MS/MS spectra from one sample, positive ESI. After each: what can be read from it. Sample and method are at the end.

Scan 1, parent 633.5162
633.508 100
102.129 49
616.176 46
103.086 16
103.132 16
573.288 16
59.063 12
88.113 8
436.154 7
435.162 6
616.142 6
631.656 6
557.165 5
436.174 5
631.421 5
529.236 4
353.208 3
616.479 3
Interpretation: The ion is C38H69N2O5+. Another ion of the same compound would help confirm this. Observed at 182 s.

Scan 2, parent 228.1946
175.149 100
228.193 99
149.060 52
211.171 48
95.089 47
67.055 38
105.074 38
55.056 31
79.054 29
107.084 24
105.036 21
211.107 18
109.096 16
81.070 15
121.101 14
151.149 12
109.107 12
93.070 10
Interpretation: By mass alone: 81.070 C6H9+, 67.055 C5H7+. Formula: undetermined. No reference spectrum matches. Observed at 198 s.

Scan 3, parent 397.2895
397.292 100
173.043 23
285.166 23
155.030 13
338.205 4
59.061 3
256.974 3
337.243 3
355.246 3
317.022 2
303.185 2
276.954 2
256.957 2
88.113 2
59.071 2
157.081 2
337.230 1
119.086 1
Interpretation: By mass alone: 88.113 C5H14N+, 59.061 C2H7N2+. Formula: undetermined. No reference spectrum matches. Observed at 209 s.

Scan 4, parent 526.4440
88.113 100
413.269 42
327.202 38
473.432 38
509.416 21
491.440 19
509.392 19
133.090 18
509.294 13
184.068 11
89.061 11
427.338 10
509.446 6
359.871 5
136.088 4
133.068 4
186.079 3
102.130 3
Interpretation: By mass alone: 89.061 C4H9O2+, 88.113 C5H14N+. Formula: undetermined. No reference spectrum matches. Observed at 242 s.

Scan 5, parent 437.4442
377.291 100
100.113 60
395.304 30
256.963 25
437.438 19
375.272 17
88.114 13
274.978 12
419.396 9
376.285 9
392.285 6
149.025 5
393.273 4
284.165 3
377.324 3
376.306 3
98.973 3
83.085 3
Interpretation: Ion C28H57N2O+, likely [M+H]+ of C28H56N2O; structure open. Observed at 267 s.

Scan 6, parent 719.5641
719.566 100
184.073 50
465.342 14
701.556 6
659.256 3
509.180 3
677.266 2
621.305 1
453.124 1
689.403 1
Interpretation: Ion C39H80N2O7P+, likely [M+H]+ of C39H79N2O7P; structure open. (p = 0.90). Observed at 294 s.
Peaks:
  184.073: C5H15NO4P+
  465.342: C23H50N2O5P+
  701.556: C39H78N2O6P+ loss of H2O
  719.566: C39H80N2O7P+ (precursor)

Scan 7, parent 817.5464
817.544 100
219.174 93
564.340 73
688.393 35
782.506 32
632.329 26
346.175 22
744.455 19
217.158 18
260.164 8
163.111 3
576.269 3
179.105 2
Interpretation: Ion C48H73N4O7+, likely [M+NH4]+ of C48H69N3O7; structure open. Likely class: Benzene and substituted derivatives. (p = 0.74). Observed at 314 s.
Peaks:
  217.158: C15H21O+
  219.174: C15H23O+
  260.164: C16H22NO2+
  346.175: C18H24N3O4+
  564.340: C33H46N3O5+
  632.329: C36H46N3O7+
  688.393: C40H54N3O7+
  744.455: C44H62N3O7+ loss of C4H11N
  782.506: C48H68N3O6+ loss of H2O + NH3
  817.544: C48H73N4O7+ (precursor)
Chance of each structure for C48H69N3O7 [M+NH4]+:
  CC(C)(C)c1cc(Cn2c(=O)n(Cc3cc(C(C)(C)C)c(O)c(C(C)(C)C)c3)c(=O)n(C(O)c3cc(C(C)(C)C)c(O)c(C(C)(C)C)c3)c2=O)cc(C(C)(C)C)c1O (in silico): 12%
  CC(C)(C)c1cc(Cn2c(=O)n(Cc3cc(C(C)(C)C)c(O)c(C(C)(C)C)c3)c(=O)n(Cc3cc(C(C)(C)C)c(O)c(C(C)(C)CO)c3)c2=O)cc(C(C)(C)C)c1O (in silico): 4%
  not listed: 84%

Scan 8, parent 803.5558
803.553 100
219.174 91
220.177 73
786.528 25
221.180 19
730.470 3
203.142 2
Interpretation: Tentative composition C48H73N4O6+. The selected precursor is its M+2 isotope peak. (p = 0.50). Observed at 339 s.

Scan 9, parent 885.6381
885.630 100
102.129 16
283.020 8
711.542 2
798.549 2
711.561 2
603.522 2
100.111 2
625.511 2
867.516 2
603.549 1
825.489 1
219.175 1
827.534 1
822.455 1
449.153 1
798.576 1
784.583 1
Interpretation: By mass alone: 102.129 C6H16N+, 100.111 C6H14N+. Formula: undetermined. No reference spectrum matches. Observed at 340 s.

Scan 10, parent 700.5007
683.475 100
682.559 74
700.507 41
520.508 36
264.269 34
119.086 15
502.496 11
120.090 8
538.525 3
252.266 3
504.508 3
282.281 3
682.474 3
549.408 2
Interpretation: Neutral losses: NH3 to 683.475. By mass alone: 119.086 C9H11+. Formula: undetermined. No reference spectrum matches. Observed at 364 s.

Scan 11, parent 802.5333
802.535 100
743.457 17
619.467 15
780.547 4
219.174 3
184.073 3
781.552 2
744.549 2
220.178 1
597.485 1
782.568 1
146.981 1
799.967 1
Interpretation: Probably PC 36:5, C44H78NO8P, as [M+Na]+. (p = 0.83). Observed at 365 s.
Peaks:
  146.981: C2H5NaO4P+
  219.174: C15H23O+
  743.457: C41H69NaO8P+ loss of C3H9N
  802.535: C44H78NNaO8P+ (precursor)

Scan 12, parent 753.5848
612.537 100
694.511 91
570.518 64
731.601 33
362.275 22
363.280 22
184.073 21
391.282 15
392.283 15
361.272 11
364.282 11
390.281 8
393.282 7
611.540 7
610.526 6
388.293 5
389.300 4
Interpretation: Ion C41H83N2NaO6P+, likely [M+Na]+ of C41H83N2O6P; structure open. Likely class: Sphingolipids. (p = 0.85). Observed at 408 s.
Peaks:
  388.293: C19H44NNaO3P+
  393.282: C27H37O2+
  610.526: C35H74NNaO3P+
  612.537: C40H70NO3+
  694.511: C38H74NNaO6P+ loss of C3H9N

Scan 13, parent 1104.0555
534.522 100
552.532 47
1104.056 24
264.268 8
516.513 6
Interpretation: Tentative composition C70H139N2O6+. Much of the strong signal is not assigned to this ion. Observed at 429 s.

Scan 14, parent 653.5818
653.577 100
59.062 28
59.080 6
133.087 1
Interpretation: The ion is C39H77N2O5+. Another ion of the same compound would help confirm this. Observed at 479 s.

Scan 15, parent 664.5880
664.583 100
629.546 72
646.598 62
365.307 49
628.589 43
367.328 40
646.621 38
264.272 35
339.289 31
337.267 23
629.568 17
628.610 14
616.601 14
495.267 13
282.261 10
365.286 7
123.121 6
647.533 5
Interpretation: The ion is C41H78NO5+. Observed at 491 s.

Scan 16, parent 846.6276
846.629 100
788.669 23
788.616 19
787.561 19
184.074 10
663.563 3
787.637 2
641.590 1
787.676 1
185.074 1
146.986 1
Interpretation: Tentative composition C48H90NNaO7P+. Observed at 498 s.

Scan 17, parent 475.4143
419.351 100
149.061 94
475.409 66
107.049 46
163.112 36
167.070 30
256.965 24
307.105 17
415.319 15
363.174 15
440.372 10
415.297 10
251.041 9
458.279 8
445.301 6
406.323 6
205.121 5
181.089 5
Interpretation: Neutral losses: C4H8 to 419.351. By mass alone: 163.112 C11H15O+. Formula: undetermined. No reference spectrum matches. Observed at 505 s.

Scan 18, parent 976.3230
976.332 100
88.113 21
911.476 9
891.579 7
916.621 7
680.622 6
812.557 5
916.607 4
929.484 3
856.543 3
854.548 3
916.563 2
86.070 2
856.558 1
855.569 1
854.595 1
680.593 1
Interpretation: By mass alone: 88.113 C5H14N+, 86.070 C3H8N3+. Formula: undetermined. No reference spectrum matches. Observed at 562 s.

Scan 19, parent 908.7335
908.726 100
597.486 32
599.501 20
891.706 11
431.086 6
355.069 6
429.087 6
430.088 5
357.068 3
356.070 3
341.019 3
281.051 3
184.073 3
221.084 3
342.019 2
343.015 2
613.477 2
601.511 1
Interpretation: Ion C57H98NO7+, likely [M+NH4]+ of C57H94O7; structure open. Likely class: Glycerolipids. A better scan would help confirm this. (p = 0.90). Observed at 565 s.
Peaks:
  597.486: C39H65O4+
  599.501: C39H67O4+
  891.706: C57H95O7+ loss of NH3
  908.726: C57H98NO7+ (precursor)

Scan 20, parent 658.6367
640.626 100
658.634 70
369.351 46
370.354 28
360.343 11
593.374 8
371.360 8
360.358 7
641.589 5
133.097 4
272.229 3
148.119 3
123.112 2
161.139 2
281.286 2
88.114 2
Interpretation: Neutral losses: H2O to 640.626. Formula candidates: C40H84NO5+ (23% of fragment height). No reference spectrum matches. Observed at 568 s.

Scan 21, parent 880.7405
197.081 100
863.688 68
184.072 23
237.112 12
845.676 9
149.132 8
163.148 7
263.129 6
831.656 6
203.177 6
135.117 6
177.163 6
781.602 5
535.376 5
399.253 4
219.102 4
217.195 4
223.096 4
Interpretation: By mass alone: 163.148 C12H19+, 149.132 C11H17+, 135.117 C10H15+. Formula: undetermined. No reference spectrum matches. Observed at 601 s.

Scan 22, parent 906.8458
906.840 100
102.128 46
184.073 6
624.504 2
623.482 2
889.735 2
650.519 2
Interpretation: Tentative composition C57H112NO6+. (p = 0.66). Observed at 620 s.

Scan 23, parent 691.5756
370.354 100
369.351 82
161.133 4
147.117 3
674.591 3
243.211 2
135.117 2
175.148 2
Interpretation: Formula candidates: C45H75N2O3+ (96% of fragment height). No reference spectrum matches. Observed at 634 s.

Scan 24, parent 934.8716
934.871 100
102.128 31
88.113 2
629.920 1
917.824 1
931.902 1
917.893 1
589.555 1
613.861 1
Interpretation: Tentative composition C59H114NO6+. The selected precursor is its M+2 isotope peak. (p = 0.63). Observed at 636 s.

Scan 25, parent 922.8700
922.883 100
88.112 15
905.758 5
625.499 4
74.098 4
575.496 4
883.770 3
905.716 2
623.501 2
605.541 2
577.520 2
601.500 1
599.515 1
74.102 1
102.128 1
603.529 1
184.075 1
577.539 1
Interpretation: By mass alone: 102.128 C6H16N+, 88.112 C5H14N+. Formula: undetermined. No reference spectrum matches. Observed at 648 s.

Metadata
Method: positive mode
Run type: pooled QC
Study: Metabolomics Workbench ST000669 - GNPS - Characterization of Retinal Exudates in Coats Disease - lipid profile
